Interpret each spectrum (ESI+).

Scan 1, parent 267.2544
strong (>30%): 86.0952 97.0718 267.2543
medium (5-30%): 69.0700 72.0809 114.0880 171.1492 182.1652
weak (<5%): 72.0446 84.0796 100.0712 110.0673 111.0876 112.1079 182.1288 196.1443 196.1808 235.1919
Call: By mass alone: 72.0809 C4H10N+. RT 45 s.

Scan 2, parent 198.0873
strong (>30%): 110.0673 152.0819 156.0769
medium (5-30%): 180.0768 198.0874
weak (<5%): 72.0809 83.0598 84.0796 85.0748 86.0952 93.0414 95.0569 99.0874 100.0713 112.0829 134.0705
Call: Precursor loses C2H2O to 156.0769, CH2O2 to 152.0819. [M+H]+ of C8H11N3O3, probably N-Acetylhistidine, CC(=O)NC(Cc1cnc[nH]1)C(=O)O. RT 45 s.

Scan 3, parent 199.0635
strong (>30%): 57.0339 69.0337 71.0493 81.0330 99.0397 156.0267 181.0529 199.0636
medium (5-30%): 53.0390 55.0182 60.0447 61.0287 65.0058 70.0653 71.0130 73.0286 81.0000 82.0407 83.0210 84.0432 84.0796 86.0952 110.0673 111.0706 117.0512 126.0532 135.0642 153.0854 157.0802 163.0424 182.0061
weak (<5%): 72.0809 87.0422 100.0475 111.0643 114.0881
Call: Precursor loses H2O to 181.0529, 2 H2O to 163.0424. By mass alone: 81.0330 C5H5O+, 72.0809 C4H10N+, 71.0493 C4H7O+, 70.0653 C4H8N+, 69.0337 C4H5O+. RT 46 s.

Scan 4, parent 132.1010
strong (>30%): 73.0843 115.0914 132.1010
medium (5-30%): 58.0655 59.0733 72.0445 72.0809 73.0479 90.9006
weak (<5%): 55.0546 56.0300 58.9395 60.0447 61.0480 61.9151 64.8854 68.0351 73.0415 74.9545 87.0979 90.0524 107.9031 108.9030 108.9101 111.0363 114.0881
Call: By mass alone: 72.0809 C4H10N+, 72.0445 C3H6NO+. RT 46 s.

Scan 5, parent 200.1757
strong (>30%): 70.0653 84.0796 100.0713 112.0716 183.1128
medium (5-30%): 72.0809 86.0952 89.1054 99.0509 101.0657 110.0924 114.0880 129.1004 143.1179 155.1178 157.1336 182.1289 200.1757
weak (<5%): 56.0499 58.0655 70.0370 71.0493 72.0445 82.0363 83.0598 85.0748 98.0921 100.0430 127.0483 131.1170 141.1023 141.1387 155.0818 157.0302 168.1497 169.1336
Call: Tentative composition C10H22N3O+. The call may need more than this one scan. RT 48 s.

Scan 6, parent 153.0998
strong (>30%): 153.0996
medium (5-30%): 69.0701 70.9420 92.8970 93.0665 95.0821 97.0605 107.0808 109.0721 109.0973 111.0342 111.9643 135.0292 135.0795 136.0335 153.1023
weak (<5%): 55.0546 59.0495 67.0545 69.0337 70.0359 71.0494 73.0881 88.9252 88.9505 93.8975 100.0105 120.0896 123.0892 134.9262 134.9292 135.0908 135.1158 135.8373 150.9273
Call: Precursor loses CH2O to 123.0892. Tentative composition C6H14N2NaO+. Another ion of the same compound would help confirm this. RT 50 s.

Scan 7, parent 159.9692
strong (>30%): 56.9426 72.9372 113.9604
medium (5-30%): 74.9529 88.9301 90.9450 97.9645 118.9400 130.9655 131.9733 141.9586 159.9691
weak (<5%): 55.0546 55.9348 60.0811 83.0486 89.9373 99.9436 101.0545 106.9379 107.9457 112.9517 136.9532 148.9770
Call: Likely inorganic or metal-containing ion. RT 50 s.

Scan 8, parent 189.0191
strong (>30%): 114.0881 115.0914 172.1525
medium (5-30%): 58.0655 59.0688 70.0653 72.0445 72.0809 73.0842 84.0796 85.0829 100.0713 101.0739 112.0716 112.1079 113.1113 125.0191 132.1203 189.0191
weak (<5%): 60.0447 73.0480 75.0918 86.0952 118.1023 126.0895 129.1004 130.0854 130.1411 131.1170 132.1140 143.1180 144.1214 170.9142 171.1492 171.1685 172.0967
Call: By mass alone: 72.0445 C3H6NO+. RT 50 s.

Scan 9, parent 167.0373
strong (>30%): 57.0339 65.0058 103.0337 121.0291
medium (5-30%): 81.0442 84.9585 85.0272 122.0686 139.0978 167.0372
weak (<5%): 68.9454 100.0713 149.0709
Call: Tentative composition C5H11O4S+. The call may need more than this one scan. RT 50 s.

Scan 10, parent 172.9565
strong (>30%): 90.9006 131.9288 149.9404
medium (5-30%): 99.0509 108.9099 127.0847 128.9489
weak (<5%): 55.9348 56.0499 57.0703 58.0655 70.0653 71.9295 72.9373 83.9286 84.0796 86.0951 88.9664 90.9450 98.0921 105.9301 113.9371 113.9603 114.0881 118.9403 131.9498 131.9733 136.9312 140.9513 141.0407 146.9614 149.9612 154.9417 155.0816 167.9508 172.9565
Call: Likely inorganic or metal-containing ion. RT 52 s.

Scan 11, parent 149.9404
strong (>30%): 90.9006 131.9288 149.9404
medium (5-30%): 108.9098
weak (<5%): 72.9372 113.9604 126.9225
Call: Likely inorganic or metal-containing ion. RT 53 s.

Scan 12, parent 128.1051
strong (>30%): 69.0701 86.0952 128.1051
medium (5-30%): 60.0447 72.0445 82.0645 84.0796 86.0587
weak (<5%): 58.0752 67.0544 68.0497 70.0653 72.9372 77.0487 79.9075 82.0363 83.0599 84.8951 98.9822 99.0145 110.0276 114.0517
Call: Precursor loses C2H2O to 86.0952. By mass alone: 82.0645 C5H8N+. RT 55 s.

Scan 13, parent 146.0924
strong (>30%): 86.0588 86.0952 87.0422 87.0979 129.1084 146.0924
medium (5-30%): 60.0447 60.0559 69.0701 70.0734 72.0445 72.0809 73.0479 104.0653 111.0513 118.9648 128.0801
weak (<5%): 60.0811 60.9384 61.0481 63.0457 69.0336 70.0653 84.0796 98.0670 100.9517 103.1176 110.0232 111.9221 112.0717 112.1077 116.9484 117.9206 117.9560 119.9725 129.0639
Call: Main product ions: 86.0588 C4H8NO+, 72.0809 C4H10N+. Likely formula C5H11N3O2 ([M+H]+, ion C5H12N3O2+). RT 55 s.

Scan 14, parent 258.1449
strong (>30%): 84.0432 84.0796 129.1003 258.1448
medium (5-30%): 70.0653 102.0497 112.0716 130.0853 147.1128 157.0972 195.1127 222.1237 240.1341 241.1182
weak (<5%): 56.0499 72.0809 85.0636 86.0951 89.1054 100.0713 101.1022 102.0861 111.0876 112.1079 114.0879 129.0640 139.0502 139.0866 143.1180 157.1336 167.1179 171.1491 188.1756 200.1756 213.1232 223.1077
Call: Precursor loses NH3 to 241.1182, H2O to 240.1341. Likely formula C11H19N3O4 ([M+H]+, ion C11H20N3O4+). This scan alone may not settle the call. RT 56 s.
Chance of each structure: NC(CCC(=O)NC1CCCCNC1=O)C(=O)O as [M+H]+ (in silico) (0.13); gamma-Glutamyllysine, NCCCCC(NC(=O)CCC(N)C(=O)O)C(=O)O as [M+H-H2O]+ (0.03); 4-amino-5-oxo-5-[(2-oxoazepan-3-yl)amino]pentanoic acid, NC(CCC(=O)O)C(=O)NC1CCCCNC1=O as [M+H]+ (0.03); not listed (0.81)

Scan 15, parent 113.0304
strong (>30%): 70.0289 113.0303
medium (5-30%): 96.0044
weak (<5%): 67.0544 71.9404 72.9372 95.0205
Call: Precursor loses NH3 to 96.0044. RT 56 s.

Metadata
Source: Caenorhabditis elegans
Acquired on: Q Exactive HF
Preparation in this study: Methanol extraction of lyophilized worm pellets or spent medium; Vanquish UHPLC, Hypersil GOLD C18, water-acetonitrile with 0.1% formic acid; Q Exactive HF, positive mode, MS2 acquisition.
Material: spent medium (exo-metabolome)
Method: positive ion mode
Genotype: cest-33 mutant
Study: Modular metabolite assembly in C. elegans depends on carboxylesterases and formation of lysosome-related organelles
Keywords: metabolomics, C. elegans, carboxylesterase, biosynthesis, Lysosome related organelles, Gut granules
